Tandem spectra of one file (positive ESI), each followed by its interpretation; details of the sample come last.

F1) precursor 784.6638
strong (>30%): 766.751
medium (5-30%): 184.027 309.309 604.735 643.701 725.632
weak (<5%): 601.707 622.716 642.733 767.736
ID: Tentative composition C46H90NO8+. This ion alone may not settle the call. Some main peaks are unassigned, so the spectrum may be mixed. RT 61.9 min.

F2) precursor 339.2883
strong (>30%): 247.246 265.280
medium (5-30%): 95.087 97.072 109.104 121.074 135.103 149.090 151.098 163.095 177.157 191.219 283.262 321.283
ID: Ion formula C21H39O3+; adduct and structure open. A better scan would help confirm this. Some main peaks are unassigned, so the spectrum may be mixed. RT 62.0 min.

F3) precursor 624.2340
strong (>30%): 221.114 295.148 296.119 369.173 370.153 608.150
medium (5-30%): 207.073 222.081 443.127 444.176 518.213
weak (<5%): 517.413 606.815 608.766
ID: Likely siloxane background ion. A better scan would help confirm this. Confidence 0.93. RT 62.1 min.

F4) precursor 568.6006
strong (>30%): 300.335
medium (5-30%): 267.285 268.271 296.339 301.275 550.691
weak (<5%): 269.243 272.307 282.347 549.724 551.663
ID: Tentative composition C37H78NO2+. RT 62.0 min.

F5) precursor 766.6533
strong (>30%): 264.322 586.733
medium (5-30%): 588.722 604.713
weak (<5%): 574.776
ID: Ion formula C46H88NO7+; adduct and structure open. A better scan would help confirm this. Some main peaks are unassigned, so the spectrum may be mixed. RT 61.9 min.

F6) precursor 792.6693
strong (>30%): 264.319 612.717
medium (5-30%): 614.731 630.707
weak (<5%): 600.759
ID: Ion formula C48H90NO7+; adduct and structure open. A better scan would help confirm this. Some main peaks are unassigned, so the spectrum may be mixed. RT 62.1 min.

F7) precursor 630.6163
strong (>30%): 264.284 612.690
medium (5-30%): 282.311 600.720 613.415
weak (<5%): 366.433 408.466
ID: Ion formula C42H80NO2+; adduct and structure open. A better scan would help confirm this. Some main peaks are unassigned, so the spectrum may be mixed. RT 62.0 min.

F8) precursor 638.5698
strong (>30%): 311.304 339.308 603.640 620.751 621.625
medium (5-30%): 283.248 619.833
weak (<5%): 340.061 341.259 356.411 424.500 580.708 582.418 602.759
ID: Tentative composition C39H76NO5+. A better scan would help confirm this. Some main peaks are unassigned, so the spectrum may be mixed. RT 62.2 min.

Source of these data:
Sample origin: Homo sapiens
Mass spectrometer: LTQ Orbitrap Velos
Treatment: mock infection (control)
Method: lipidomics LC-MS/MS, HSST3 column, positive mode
Time: 0 h
Material: primary lung fibroblasts
Study: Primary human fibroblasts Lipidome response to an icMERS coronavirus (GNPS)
